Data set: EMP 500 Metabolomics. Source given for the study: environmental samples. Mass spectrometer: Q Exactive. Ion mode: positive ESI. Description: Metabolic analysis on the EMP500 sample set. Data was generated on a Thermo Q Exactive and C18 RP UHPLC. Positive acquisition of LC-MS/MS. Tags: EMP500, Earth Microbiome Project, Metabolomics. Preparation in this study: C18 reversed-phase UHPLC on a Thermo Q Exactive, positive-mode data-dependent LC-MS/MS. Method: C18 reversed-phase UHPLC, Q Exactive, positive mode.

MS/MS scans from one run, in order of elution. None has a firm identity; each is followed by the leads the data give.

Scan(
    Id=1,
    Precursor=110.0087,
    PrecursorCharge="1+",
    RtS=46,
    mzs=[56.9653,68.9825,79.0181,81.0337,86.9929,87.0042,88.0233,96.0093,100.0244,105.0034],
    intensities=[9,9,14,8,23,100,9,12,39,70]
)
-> Probably not a sample metabolite as such: magnesium adduct ion, MgC3H4NO2+.

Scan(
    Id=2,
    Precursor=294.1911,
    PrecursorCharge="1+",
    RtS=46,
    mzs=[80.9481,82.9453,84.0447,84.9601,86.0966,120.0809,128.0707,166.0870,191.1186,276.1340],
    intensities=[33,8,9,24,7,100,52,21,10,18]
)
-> By mass alone: 86.0966 C5H12N+, 84.0447 C4H6NO+.

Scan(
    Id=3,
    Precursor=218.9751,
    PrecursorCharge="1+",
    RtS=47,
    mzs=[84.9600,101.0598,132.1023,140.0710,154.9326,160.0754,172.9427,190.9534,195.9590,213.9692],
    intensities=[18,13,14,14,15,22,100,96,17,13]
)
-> Reads as inorganic or metal-containing ion.

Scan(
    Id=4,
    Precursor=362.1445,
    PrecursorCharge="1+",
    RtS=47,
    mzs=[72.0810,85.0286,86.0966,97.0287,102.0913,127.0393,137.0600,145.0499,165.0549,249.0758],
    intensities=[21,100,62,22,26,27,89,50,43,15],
    assignment=["","C4H5O2+","","C5H5O2+","","C6H7O3+","C8H9O2+","C6H9O4+","C9H9O3+","C13H13O5+"]
)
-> Tentative composition C15H24NO9+.

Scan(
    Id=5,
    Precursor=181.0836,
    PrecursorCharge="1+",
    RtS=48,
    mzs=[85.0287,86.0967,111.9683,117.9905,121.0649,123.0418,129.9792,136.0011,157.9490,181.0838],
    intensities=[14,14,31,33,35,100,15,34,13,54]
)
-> By mass alone: 85.0287 C4H5O2+.

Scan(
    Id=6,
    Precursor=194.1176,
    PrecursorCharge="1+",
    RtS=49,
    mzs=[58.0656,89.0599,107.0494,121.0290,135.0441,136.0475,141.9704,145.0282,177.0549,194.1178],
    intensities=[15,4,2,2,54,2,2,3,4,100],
    assignment=["C3H8N+","","C7H7O+ (loss of C4H9NO)","C7H5O2+ (loss of C4H11N)","C8H7O2+ (loss of C3H9N)","","","","","C11H16NO2+ (precursor)"]
)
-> C11H16NO2+; most likely C11H16NO2 as [M]+. No structure assigned.
Ranked candidates for C11H16NO2 [M]+: 0.57 (4-carboxyphenyl)methyl-trimethylazanium, C[N+](C)(C)Cc1ccc(C(=O)O)cc1 | 0.06 (3-carboxyphenyl)methyl-trimethylazanium, C[N+](C)(C)Cc1cccc(C(=O)O)c1 | 0.37 none of these

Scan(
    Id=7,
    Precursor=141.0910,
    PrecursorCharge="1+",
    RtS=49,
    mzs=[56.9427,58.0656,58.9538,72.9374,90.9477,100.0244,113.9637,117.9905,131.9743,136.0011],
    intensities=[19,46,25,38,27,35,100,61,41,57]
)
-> C8H13O2+; most likely C8H12O2 as [M+H]+. No structure assigned. Some main peaks are unassigned, so the spectrum may be mixed.

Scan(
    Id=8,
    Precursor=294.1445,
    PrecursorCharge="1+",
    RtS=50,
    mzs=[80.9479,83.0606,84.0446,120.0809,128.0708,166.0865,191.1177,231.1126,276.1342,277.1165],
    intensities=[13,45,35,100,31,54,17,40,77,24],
    assignment=["","C4H7N2+","C4H6NO+","C8H10N+","C6H10NO2+","C9H12NO2+","C11H15N2O+","C13H15N2O2+ (loss of CH5NO2)","C14H18N3O3+ (loss of H2O)",""]
)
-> [M+H]+ of C14H19N3O4; a weak lead is Gln-Phe, NC(=O)CCC(N)C(=O)NC(Cc1ccccc1)C(=O)O or something close to it.
Ranked candidates for C14H19N3O4 [M+H]+: 0.67 Gln-Phe, NC(=O)CCC(N)C(=O)NC(Cc1ccccc1)C(=O)O | 0.33 none of these

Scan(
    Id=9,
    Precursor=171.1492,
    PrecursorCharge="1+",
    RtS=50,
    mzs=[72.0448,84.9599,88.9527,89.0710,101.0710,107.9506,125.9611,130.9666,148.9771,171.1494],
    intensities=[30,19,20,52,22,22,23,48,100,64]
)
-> Tentative composition C9H19N2O+. Some main peaks are unassigned, so the spectrum may be mixed.

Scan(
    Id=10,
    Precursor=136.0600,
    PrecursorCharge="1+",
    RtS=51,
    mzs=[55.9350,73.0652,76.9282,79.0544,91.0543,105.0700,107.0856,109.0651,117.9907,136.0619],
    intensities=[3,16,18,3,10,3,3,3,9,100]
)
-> Tentative composition C4H10NO4+. May be an in-source fragment.

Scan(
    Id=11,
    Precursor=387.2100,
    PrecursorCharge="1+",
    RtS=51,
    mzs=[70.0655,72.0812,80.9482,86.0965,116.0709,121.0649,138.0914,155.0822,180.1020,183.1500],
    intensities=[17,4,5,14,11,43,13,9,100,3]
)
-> By mass alone: 116.0709 C5H10NO2+, 86.0965 C5H12N+, 70.0655 C4H8N+. Commonly read as 70.0655 (proline immonium), though other structures fit.

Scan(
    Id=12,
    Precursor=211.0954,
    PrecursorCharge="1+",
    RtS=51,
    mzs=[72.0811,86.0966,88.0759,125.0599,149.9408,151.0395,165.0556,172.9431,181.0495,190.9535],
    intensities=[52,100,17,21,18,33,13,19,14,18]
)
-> By mass alone: 88.0759 C4H10NO+, 72.0811 C4H10N+.

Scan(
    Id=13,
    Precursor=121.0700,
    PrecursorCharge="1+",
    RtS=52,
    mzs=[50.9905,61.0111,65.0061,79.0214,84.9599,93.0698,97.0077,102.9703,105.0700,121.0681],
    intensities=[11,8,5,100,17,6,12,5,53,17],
    assignment=["H3OS+ (loss of C5H10)","C2H5S+ (loss of C3H8O)","CH5OS+ (loss of C4H8)","C2H7OS+ (loss of C3H6)","","","","","","C5H13OS+ (precursor)"]
)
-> C5H13OS+; most likely C5H12OS as [M+H]+. No structure assigned.

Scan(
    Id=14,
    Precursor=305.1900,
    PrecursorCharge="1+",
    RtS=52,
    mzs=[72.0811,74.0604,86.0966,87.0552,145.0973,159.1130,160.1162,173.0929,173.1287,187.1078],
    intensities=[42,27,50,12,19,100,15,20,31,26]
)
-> Ranked ion formulas (unconfirmed): C14H29N2O3S+ (score 0.16, explains 94%). By mass alone: 145.0973 C6H13N2O2+, 87.0552 C3H7N2O+, 86.0966 C5H12N+, 74.0604 C3H8NO+, 72.0811 C4H10N+. Commonly read as 86.0966 (leucine or isoleucine immonium), though other structures fit.

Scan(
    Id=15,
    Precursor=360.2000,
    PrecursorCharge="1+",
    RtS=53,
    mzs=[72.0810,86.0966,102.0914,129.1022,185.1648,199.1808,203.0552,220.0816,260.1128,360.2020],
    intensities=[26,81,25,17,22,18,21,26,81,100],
    assignment=["C4H10N+","C5H12N+","C5H12NO+","","","","C8H11O6+","C8H14NO6+","C11H18NO6+","C17H30NO7+ (precursor)"]
)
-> C17H30NO7+; most likely C17H29NO7 as [M+H]+. No structure assigned. A better scan would help confirm this.
Ranked candidates for C17H29NO7 [M+H]+: 0.10 CC1(C)CC(OC(=O)CC(CC(=O)O)C(=O)O)CC(C)(C)N1CCO (in silico) | 0.90 none of these

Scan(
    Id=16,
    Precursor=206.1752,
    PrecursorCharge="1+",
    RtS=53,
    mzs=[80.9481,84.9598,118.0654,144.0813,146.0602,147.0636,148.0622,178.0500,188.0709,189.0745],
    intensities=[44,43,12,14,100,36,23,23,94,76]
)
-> Tentative composition C10H24NO3+. A better scan would help confirm this. Some main peaks are unassigned, so the spectrum may be mixed.

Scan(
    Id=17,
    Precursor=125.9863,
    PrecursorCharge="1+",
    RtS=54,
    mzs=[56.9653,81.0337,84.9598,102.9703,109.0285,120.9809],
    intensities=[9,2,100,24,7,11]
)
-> Probably not a sample metabolite as such: calcium adduct ion, CaC3H4NO2+.

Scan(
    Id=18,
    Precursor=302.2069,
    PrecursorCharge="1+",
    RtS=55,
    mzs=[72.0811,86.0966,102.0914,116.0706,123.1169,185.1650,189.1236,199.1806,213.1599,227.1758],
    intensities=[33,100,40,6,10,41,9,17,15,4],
    assignment=["C4H10N+","C5H12N+","C5H12NO+","C5H10NO2+","C9H15+","C10H21N2O+","C8H17N2O3+","C11H23N2O+","C11H21N2O2+ (loss of C3H7NO2)","C12H23N2O2+ (loss of C2H5NO2)"]
)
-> [M+H]+ of C14H27N3O4; a weak lead is Ile-Val-Ala, CCC(C)C(N)C(=O)NC(C(=O)NC(C)C(=O)O)C(C)C or something close to it.
Ranked candidates for C14H27N3O4 [M+H]+: 0.24 Ile-Val-Ala, CCC(C)C(N)C(=O)NC(C(=O)NC(C)C(=O)O)C(C)C | 0.04 Val-Ile-Ala, CCC(C)C(NC(=O)C(N)C(C)C)C(=O)NC(C)C(=O)O | 0.03 Leu-Val-Ala, CC(C)CC(N)C(=O)NC(C(=O)NC(C)C(=O)O)C(C)C | 0.69 none of these

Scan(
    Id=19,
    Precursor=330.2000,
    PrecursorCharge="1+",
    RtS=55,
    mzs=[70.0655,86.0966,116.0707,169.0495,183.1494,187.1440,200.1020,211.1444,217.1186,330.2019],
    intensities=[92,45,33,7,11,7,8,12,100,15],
    assignment=["C4H8N+","C5H12N+","C5H10NO2+","C8H9O4+","C10H19N2O+","C9H19N2O2+","C8H14N3O3+","C11H19N2O2+","C9H17N2O4+","C15H28N3O5+ (precursor)"]
)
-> C15H28N3O5+; most likely C15H27N3O5 as [M+H]+. No structure assigned.
Ranked candidates for C15H27N3O5 [M+H]+: 0.07 Ile-Pro-Thr, CCC(C)C(N)C(=O)N1CCCC1C(=O)NC(C(=O)O)C(C)O | 0.03 Leu-Pro-Thr, CC(C)CC(N)C(=O)N1CCCC1C(=O)NC(C(=O)O)C(C)O | 0.90 none of these

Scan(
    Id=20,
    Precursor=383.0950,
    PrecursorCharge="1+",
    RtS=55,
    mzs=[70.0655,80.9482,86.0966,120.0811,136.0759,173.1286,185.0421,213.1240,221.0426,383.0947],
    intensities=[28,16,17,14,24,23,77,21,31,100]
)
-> Precursor loses C6H10O5 to 221.0426. By mass alone: 120.0811 C8H10N+, 86.0966 C5H12N+, 70.0655 C4H8N+. Commonly read as 120.0811 (phenylalanine immonium), 86.0966 (leucine or isoleucine immonium), 70.0655 (proline immonium), though other structures fit.

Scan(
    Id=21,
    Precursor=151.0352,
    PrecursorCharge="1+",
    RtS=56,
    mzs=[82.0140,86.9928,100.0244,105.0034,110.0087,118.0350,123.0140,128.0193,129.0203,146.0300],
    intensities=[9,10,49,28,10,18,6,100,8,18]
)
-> Probably not a sample metabolite as such: magnesium adduct ion, MgC5H7N2O2+.

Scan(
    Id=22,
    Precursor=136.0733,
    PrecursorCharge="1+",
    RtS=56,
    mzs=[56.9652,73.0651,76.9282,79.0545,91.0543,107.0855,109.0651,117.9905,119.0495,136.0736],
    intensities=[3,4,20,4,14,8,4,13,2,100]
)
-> The ion is C6H11NNaO+. This ion alone may not settle the call.

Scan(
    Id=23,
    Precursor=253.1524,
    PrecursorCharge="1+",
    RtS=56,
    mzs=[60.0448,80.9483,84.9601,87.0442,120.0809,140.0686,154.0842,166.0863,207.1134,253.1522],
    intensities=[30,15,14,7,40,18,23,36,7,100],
    assignment=["C2H6NO+","","","C4H7O2+","C8H10N+","C5H11NNaO2+","C6H13NNaO2+ (loss of C5H9NO)","C9H12NO2+ (loss of C2H10NNaO)","","C11H22N2NaO3+ (precursor)"]
)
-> C11H22N2NaO3+; most likely C11H22N2O3 as [M+Na]+. No structure assigned. This ion alone may not settle the call.

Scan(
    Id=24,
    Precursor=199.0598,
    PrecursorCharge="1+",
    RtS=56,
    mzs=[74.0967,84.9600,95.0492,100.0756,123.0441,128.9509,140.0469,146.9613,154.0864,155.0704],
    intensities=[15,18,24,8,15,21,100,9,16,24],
    assignment=["","","C6H7O+","","C7H7O2+ (loss of C2H4O3)","","C7H8O3+•","","","C8H11O3+ (loss of CO2)"]
)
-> [M+H]+ of C9H10O5; a weak lead is Syringic acid, COc1cc(C(=O)O)cc(OC)c1O or something close to it.
Ranked candidates for C9H10O5 [M+H]+: 0.30 Syringic acid, COc1cc(C(=O)O)cc(OC)c1O | 0.18 3-Hydroxy-4,5-dimethoxybenzoic acid, COc1cc(C(=O)O)cc(O)c1OC | 0.52 none of these

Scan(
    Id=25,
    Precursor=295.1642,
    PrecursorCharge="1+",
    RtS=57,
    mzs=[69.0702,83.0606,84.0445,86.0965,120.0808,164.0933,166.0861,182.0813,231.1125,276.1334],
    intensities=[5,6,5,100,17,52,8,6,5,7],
    assignment=["C5H9+","C4H7N2+","C4H6NO+","C5H12N+","C8H10N+","","C9H12NO2+","C9H12NO3+","C13H15N2O2+ (loss of C2H8O2)",""]
)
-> [M+H]+ of C15H22N2O4; probably H-Leu-Tyr-OH, CC(C)CC(N)C(=O)NC(Cc1ccc(O)cc1)C(=O)O or a near isomer. Likely class: Carboxylic acids and derivatives.
Ranked candidates for C15H22N2O4 [M+H]+: 0.27 Ile-Tyr, CCC(C)C(N)C(=O)NC(Cc1ccc(O)cc1)C(=O)O | 0.11 H-Leu-Tyr-OH, CC(C)CC(N)C(=O)NC(Cc1ccc(O)cc1)C(=O)O | 0.62 none of these

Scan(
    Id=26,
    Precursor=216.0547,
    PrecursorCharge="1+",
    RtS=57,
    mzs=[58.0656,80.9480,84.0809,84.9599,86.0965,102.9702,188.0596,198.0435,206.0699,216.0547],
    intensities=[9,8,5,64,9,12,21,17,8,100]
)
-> Probably not a sample metabolite as such: calcium adduct ion, CaC8H13N2ONa+.

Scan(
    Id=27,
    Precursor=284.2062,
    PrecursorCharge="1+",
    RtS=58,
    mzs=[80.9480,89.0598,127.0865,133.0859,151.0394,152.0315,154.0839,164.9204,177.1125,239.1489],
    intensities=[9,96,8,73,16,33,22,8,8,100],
    assignment=["","C4H9O2+","","C6H13O3+","","","","","","C10H23O6+ (loss of C2H7N)"]
)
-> C12H30NO6+; most likely C12H26O6 as [M+NH4]+. No structure assigned.
Ranked candidates for C12H26O6 [M+NH4]+: 0.53 3,6,9,12,15-Pentaoxaheptadecan-1-ol, CCOCCOCCOCCOCCOCCO | 0.47 none of these

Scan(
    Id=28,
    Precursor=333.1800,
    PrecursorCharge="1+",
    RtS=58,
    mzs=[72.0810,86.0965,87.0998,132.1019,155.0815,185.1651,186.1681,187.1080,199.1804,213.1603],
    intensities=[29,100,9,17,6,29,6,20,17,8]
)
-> Ranked ion formulas (unconfirmed): C18H25N2O4+ (score 0.22, explains 82%). By mass alone: 86.0965 C5H12N+, 72.0810 C4H10N+. Commonly read as 86.0965 (leucine or isoleucine immonium), though other structures fit.

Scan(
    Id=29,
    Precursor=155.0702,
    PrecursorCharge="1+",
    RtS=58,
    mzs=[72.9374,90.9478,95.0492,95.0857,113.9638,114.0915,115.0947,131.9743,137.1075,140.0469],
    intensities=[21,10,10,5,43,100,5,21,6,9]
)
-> Tentative composition C8H11O3+. May be an in-source fragment. Some main peaks are unassigned, so the spectrum may be mixed.

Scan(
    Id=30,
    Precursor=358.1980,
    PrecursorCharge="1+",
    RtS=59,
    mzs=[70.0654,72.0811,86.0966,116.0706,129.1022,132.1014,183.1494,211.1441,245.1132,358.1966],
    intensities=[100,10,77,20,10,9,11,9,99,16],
    assignment=["C4H8N+","C4H10N+","C5H12N+","C5H10NO2+","C6H13N2O+","C6H14NO2+","C10H19N2O+","C11H19N2O2+","C10H17N2O5+","C16H28N3O6+ (precursor)"]
)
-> [M+H]+ of C16H27N3O6; a weak lead is Ile-Pro-Glu, CCC(C)C(N)C(=O)N1CCCC1C(=O)NC(CCC(=O)O)C(=O)O or something close to it.
